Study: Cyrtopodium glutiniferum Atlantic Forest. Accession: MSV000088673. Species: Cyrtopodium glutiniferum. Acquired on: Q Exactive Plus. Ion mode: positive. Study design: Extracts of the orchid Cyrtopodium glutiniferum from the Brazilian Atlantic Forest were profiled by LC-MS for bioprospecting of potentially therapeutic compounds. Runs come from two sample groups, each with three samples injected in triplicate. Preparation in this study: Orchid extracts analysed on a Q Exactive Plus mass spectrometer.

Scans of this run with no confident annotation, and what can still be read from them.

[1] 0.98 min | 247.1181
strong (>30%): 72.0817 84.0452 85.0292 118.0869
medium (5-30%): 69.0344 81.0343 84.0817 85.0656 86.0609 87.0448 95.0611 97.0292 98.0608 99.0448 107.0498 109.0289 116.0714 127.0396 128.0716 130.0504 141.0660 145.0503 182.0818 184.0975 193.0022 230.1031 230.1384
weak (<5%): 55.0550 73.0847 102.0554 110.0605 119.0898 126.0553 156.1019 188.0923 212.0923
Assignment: Best ion formula, uncertain: C11H19O6+. Much of the strong signal is not assigned to this ion.

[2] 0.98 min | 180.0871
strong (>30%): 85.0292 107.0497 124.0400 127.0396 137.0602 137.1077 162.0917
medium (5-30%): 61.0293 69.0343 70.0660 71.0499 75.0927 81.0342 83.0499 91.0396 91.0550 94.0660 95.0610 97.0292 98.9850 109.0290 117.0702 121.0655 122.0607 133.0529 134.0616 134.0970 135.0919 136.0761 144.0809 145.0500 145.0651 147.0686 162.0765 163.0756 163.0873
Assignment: Best ion formula, uncertain: C6H14NO5+.

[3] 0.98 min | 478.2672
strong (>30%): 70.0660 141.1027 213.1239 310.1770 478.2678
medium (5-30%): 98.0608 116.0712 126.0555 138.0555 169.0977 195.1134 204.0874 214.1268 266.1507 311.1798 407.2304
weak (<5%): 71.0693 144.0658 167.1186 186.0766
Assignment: [M+H]+ of C23H35N5O6; a weak lead is CC(N)C(=O)N1CCCC1C(=O)N1CCCC1C(=O)N1CCCC1C(=O)N1CCCC1C(=O)O or something close to it. Class: Polypeptides.
Chance of each structure for C23H35N5O6 [M+H]+: CC(N)C(=O)N1CCCC1C(=O)N1CCCC1C(=O)N1CCCC1C(=O)N1CCCC1C(=O)O (0.43) | other (0.57)
Peak assignments: m/z 478.2678 C23H36N5O6+ (precursor) | m/z 407.2304 C20H31N4O5+ (loss of C3H5NO) | m/z 310.1770 C15H24N3O4+ | m/z 266.1507 C13H20N3O3+ | m/z 213.1239 C10H17N2O3+ | m/z 204.0874 C8H14NO5+ | m/z 195.1134 C10H15N2O2+ | m/z 186.0766 C8H12NO4+ | m/z 169.0977 C8H13N2O2+ | m/z 167.1186 C9H15N2O+ | m/z 141.1027 C7H13N2O+ | m/z 138.0555 C7H8NO2+ | m/z 126.0555 C6H8NO2+ | m/z 116.0712 C5H10NO2+ | m/z 98.0608 C5H8NO+ | m/z 70.0660 C4H8N+

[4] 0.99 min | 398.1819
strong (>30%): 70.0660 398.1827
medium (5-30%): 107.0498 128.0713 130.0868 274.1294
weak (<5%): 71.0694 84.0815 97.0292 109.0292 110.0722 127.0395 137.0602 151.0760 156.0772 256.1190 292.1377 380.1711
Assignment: By mass alone: 130.0868 C6H12NO2+, 128.0713 C6H10NO2+, 107.0498 C7H7O+. No confident formula. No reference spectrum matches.

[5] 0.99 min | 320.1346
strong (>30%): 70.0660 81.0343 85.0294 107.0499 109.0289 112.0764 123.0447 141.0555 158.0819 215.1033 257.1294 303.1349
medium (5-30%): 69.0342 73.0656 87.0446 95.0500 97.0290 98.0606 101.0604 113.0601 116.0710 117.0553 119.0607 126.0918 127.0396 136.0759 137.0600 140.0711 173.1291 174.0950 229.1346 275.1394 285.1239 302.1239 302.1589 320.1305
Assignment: The ion is C13H22NO8+. Class: Organooxygen compounds. This scan alone may not settle the call.
Peak assignments: m/z 158.0819 C7H12NO3+ | m/z 141.0555 C7H9O3+ | m/z 137.0600 C8H9O2+ | m/z 127.0396 C6H7O3+ | m/z 123.0447 C7H7O2+ | m/z 117.0553 C5H9O3+ | m/z 113.0601 C6H9O2+ | m/z 109.0289 C6H5O2+ | m/z 107.0499 C7H7O+ | m/z 101.0604 C5H9O2+ | m/z 97.0290 C5H5O2+ | m/z 95.0500 C6H7O+ | m/z 87.0446 C4H7O2+ | m/z 85.0294 C4H5O2+ | m/z 81.0343 C5H5O+ | m/z 73.0656 C4H9O+ | m/z 69.0342 C4H5O+

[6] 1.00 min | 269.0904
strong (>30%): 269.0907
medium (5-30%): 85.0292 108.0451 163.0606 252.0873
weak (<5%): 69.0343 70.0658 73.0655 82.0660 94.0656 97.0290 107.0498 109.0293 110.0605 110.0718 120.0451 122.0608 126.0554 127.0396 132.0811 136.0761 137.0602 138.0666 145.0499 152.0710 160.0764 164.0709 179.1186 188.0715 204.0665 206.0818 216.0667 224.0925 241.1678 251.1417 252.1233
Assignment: By mass alone: 152.0710 C8H10NO2+, 138.0666 C6H8N3O+, 136.0761 C8H10NO+, 132.0811 C9H10N+, 127.0396 C6H7O3+, 126.0554 C6H8NO2+, 122.0608 C7H8NO+, 110.0718 C5H8N3+, 110.0605 C6H8NO+, 109.0293 C6H5O2+, 108.0451 C6H6NO+, 107.0498 C7H7O+, 97.0290 C5H5O2+, 94.0656 C6H8N+, 85.0292 C4H5O2+, 82.0660 C5H8N+, 73.0655 C4H9O+, 70.0658 C4H8N+, 69.0343 C4H5O+. No confident formula. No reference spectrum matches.

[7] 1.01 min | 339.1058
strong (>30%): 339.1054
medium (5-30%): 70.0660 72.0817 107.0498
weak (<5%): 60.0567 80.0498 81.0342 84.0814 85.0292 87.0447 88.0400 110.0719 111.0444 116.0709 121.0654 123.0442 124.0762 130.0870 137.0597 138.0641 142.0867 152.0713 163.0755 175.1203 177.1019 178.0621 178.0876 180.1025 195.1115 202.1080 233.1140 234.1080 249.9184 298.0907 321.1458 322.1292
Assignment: By mass alone: 152.0713 C8H10NO2+, 142.0867 C7H12NO2+, 130.0870 C6H12NO2+, 124.0762 C7H10NO+, 121.0654 C8H9O+, 116.0709 C5H10NO2+, 111.0444 C6H7O2+, 110.0719 C5H8N3+, 107.0498 C7H7O+, 88.0400 C3H6NO2+, 87.0447 C4H7O2+, 85.0292 C4H5O2+, 84.0814 C5H10N+, 81.0342 C5H5O+, 80.0498 C5H6N+. Possible markers: 84.0814 (lysine or pipecolate immonium). No confident formula. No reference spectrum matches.

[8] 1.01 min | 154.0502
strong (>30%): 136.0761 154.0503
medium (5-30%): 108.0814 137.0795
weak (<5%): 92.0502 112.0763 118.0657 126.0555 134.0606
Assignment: Best ion formula, uncertain: C7H8NO3+.

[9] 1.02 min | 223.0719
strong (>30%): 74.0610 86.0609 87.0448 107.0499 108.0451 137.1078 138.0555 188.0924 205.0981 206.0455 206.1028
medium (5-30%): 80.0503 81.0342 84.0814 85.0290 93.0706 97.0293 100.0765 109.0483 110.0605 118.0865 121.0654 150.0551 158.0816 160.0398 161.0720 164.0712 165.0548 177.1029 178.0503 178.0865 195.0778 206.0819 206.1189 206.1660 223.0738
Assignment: Likely formula C10H10N2O4 ([M+H]+, ion C10H11N2O4+).
Peak assignments: m/z 223.0738 C10H11N2O4+ (precursor) | m/z 206.0455 C10H8NO4+ (loss of NH3) | m/z 195.0778 C9H11N2O3+ (loss of CO) | m/z 178.0503 C9H8NO3+ (loss of CH3NO) | m/z 165.0548 C9H9O3+ (loss of CH2N2O) | m/z 164.0712 C9H10NO2+ (loss of CHNO2) | m/z 161.0720 C9H9N2O+ (loss of CH2O3) | m/z 160.0398 C9H6NO2+ (loss of CH5NO2) | m/z 150.0551 C8H8NO2+ (loss of C2H3NO2) | m/z 138.0555 C7H8NO2+ (loss of C3H3NO2) | m/z 121.0654 C8H9O+ | m/z 110.0605 C6H8NO+ | m/z 108.0451 C6H6NO+ | m/z 107.0499 C7H7O+ | m/z 97.0293 C5H5O2+ | m/z 93.0706 C7H9+ | m/z 87.0448 C4H7O2+ | m/z 86.0609 C4H8NO+ | m/z 85.0290 C4H5O2+ | m/z 81.0342 C5H5O+ | m/z 80.0503 C5H6N+

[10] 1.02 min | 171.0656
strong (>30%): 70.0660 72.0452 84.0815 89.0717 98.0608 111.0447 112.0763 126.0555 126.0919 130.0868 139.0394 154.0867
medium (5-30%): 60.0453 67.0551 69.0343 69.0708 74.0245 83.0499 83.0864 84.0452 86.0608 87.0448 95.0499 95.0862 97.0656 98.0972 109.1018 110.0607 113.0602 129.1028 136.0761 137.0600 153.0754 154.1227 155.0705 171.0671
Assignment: Precursor loses CH4O to 139.0394, C2H4O2 to 111.0447. By mass alone: 139.0394 C7H7O3+, 136.0761 C8H10NO+, 126.0555 C6H8NO2+, 113.0602 C6H9O2+, 111.0447 C6H7O2+, 110.0607 C6H8NO+, 98.0608 C5H8NO+, 97.0656 C6H9O+, 95.0862 C7H11+, 95.0499 C6H7O+, 89.0717 C3H9N2O+, 87.0448 C4H7O2+, 83.0864 C6H11+, 83.0499 C5H7O+, 69.0343 C4H5O+. Possible markers: 136.0761 (tyrosine immonium). No confident formula. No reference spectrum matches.

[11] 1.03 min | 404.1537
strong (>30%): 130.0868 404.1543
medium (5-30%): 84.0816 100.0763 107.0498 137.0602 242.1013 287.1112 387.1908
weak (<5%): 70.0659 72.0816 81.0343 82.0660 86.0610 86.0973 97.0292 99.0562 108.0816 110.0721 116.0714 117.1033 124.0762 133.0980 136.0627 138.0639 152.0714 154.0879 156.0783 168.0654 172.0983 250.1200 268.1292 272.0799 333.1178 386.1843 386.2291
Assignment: [M+Na]+ of C15H27NO10; a weak lead is CC(C)(COC1OC(CO)C(O)C(O)C1O)C(O)C(=O)NCCC(=O)O or something close to it. Class: Fatty Acyls. This ion alone may not settle the call.
Peak assignments: m/z 404.1543 C15H27NNaO10+ (precursor) | m/z 333.1178 C12H22NaO9+ (loss of C3H5NO) | m/z 287.1112 C11H20NaO7+ | m/z 242.1013 C9H17NNaO5+ | m/z 154.0879 C8H12NO2+ | m/z 152.0714 C8H10NO2+ | m/z 137.0602 C8H9O2+ | m/z 130.0868 C6H12NO2+ | m/z 124.0762 C7H10NO+ | m/z 116.0714 C5H10NO2+ | m/z 108.0816 C7H10N+ | m/z 107.0498 C7H7O+ | m/z 100.0763 C5H10NO+ | m/z 86.0973 C5H12N+ | m/z 84.0816 C5H10N+ | m/z 72.0816 C4H10N+ | m/z 70.0659 C4H8N+

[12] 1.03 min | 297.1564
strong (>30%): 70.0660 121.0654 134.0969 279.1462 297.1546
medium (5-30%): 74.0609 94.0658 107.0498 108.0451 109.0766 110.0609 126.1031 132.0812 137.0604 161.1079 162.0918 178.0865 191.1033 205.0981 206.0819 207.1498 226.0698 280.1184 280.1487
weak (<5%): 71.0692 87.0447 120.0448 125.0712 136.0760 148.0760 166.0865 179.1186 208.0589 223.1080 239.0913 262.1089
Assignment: Precursor loses H2O to 279.1462. By mass alone: 162.0918 C10H12NO+, 161.1079 C10H13N2+, 137.0604 C8H9O2+, 134.0969 C9H12N+, 132.0812 C9H10N+, 126.1031 C6H12N3+, 121.0654 C8H9O+, 110.0609 C6H8NO+, 109.0766 C6H9N2+, 108.0451 C6H6NO+, 107.0498 C7H7O+, 94.0658 C6H8N+. No confident formula. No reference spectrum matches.

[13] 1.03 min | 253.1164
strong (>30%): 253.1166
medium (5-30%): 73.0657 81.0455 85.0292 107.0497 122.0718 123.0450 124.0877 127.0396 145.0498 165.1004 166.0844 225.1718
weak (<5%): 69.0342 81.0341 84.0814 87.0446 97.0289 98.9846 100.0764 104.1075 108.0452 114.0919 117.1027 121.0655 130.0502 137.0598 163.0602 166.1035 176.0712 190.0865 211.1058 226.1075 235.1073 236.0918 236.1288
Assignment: By mass alone: 130.0502 C5H8NO3+, 127.0396 C6H7O3+, 124.0877 C6H10N3+, 122.0718 C6H8N3+, 117.1027 C5H13N2O+, 114.0919 C6H12NO+, 100.0764 C5H10NO+, 97.0289 C5H5O2+, 87.0446 C4H7O2+, 85.0292 C4H5O2+, 84.0814 C5H10N+, 81.0455 C4H5N2+, 81.0341 C5H5O+, 69.0342 C4H5O+. No confident formula. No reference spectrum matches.

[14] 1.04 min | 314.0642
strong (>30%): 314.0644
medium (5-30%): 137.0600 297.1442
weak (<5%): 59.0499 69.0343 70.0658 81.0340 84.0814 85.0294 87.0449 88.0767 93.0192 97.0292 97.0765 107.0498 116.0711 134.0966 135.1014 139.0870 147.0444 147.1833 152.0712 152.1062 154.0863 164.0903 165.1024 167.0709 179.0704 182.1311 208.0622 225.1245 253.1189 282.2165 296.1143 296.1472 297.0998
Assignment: By mass alone: 152.0712 C8H10NO2+, 139.0870 C7H11N2O+, 116.0711 C5H10NO2+, 107.0498 C7H7O+, 97.0765 C5H9N2+, 97.0292 C5H5O2+, 87.0449 C4H7O2+, 84.0814 C5H10N+, 81.0340 C5H5O+, 70.0658 C4H8N+, 69.0343 C4H5O+, 59.0499 C3H7O+. Possible markers: 70.0658 (proline immonium). No confident formula. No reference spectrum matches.

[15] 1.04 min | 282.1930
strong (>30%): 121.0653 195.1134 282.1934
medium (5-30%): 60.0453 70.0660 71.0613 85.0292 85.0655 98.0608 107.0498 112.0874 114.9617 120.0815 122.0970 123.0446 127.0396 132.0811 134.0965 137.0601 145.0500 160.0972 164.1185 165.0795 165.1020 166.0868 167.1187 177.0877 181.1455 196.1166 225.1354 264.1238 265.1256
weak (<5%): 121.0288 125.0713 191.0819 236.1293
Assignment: By mass alone: 167.1187 C9H15N2O+, 132.0811 C9H10N+, 125.0713 C6H9N2O+, 122.0970 C8H12N+, 120.0815 C8H10N+, 112.0874 C5H10N3+. Possible markers: 120.0815 (phenylalanine immonium). No confident formula. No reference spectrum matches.

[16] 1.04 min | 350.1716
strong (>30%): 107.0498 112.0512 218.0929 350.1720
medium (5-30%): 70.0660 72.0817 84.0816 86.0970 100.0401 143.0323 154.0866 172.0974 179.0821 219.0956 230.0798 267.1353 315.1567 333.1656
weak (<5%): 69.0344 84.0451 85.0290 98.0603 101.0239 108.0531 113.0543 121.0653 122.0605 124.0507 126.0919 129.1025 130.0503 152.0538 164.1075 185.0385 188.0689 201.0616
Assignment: By mass alone: 172.0974 C8H14NO3+, 164.1075 C10H14NO+, 154.0866 C8H12NO2+, 129.1025 C6H13N2O+, 122.0605 C7H8NO+, 112.0512 C4H6N3O+, 107.0498 C7H7O+, 100.0401 C4H6NO2+, 86.0970 C5H12N+, 85.0290 C4H5O2+, 84.0816 C5H10N+, 84.0451 C4H6NO+, 70.0660 C4H8N+. Possible markers: 84.0816 (lysine or pipecolate immonium), 70.0660 (proline immonium). No confident formula. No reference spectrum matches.
